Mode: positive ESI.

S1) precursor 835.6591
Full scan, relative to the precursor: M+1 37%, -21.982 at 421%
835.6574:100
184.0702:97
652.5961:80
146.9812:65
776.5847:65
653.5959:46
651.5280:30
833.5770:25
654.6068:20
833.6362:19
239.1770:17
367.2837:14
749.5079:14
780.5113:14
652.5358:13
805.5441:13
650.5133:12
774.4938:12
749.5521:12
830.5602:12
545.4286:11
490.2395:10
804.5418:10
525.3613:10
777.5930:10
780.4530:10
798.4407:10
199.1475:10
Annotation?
Tentative composition C47H93N2NaO6P+. Retention time: 16.3 min. Energy setting: 20.
Peak assignments: 146.9812 C2H5NaO4P+; 199.1475 C15H19+; 239.1770 C18H23+; 545.4286 C31H62O5P+; 652.5358 C37H76NNaO4P+ loss of C10H17NO2; 749.5521 C41H79N2NaO6P+ loss of C6H14; 776.5847 C44H84NNaO6P+ loss of C3H9N; 835.6574 precursor

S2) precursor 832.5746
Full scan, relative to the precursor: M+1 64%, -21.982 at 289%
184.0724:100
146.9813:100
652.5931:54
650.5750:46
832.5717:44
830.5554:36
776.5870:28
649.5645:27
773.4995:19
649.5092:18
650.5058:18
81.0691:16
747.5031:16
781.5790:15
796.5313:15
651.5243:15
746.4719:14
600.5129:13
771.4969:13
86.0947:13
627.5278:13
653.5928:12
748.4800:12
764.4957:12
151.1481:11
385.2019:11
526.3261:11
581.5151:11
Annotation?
Tentative composition C48H83NO8P+. This scan alone may not settle the call. Retention time: 16.3 min. Energy setting: 20.

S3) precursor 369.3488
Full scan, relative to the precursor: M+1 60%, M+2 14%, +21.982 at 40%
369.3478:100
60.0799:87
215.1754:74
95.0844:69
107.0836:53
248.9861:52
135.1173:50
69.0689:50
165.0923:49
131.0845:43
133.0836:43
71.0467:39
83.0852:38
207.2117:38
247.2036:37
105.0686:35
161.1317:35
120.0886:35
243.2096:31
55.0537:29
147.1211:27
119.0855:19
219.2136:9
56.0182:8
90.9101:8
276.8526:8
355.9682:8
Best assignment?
Tentative composition C27H45+. This scan alone may not settle the call. Retention time: 16.3 min. Energy setting: 20.

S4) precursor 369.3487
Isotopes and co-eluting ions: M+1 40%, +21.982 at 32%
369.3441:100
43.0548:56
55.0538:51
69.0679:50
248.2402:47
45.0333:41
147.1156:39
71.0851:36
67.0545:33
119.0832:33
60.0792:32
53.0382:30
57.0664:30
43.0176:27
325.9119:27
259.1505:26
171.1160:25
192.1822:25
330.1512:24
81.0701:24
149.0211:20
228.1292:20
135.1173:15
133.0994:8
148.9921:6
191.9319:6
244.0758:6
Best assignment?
Fragments with one fitting formula: 147.1156 C11H15+, 71.0851 C5H11+, 55.0538 C4H7+, 53.0382 C4H5+, 45.0333 C2H5O+, 43.0176 C2H3O+. Retention time: 16.3 min. Energy setting: 20.

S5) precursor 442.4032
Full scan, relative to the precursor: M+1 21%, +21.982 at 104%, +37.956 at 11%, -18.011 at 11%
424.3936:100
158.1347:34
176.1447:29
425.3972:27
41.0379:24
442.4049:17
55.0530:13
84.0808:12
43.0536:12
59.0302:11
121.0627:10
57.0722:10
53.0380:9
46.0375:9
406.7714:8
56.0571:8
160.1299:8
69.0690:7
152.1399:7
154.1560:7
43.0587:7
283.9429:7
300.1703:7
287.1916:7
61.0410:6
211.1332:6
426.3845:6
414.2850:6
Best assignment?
Precursor loses H2O to 424.3936. Fragments with one fitting formula: 69.0690 C5H9+, 53.0380 C4H5+, 43.0536 C3H7+, 41.0379 C3H5+. Retention time: 16.3 min. Energy setting: 20.

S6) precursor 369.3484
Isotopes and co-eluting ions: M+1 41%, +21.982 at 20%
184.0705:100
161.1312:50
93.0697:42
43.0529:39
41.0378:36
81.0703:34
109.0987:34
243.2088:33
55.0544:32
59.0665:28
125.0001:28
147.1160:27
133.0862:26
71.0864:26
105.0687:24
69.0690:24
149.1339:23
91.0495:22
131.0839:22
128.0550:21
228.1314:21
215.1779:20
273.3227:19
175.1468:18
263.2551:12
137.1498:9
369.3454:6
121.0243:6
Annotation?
Fragments with one fitting formula: 161.1312 C12H17+, 147.1160 C11H15+, 105.0687 C8H9+, 93.0697 C7H9+, 69.0690 C5H9+, 41.0378 C3H5+. Retention time: 16.3 min. Energy setting: 20.

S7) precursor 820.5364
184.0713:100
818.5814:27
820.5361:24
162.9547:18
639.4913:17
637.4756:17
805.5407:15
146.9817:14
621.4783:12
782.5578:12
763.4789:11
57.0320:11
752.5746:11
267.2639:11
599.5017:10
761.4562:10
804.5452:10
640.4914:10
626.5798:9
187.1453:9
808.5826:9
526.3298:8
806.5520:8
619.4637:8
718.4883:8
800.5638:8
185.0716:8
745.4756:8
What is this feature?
Tentative composition C44H80NNaO9P+. Another ion of the same compound would help confirm this. The spectrum may be mixed. Retention time: 16.3 min. Energy setting: 20.
Peak assignments: 599.5017 C42H65NO+•; 626.5798 C40H77NNaO2+ loss of C4H3O7P; 820.5361 precursor

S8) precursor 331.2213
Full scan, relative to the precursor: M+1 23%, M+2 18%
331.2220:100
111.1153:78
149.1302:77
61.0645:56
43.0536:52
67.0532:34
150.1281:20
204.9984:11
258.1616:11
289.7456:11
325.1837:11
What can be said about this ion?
Fragments with one fitting formula: 61.0645 C3H9O+, 43.0536 C3H7+. Retention time: 16.3 min. Energy setting: 20.

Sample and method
Organism or sample type: Homo sapiens
Instrument: Bruker TIMS tof MS
Study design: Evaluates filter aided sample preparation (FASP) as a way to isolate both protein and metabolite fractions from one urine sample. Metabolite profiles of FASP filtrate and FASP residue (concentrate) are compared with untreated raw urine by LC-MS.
This injection: material: urine; extract: FASP residue (concentrate); chromatography: Reversed phase; Bruker Intensity Solo 1.8 C18-2 (2.1 × 100 mm 1.8 μm 90 Å)
Study: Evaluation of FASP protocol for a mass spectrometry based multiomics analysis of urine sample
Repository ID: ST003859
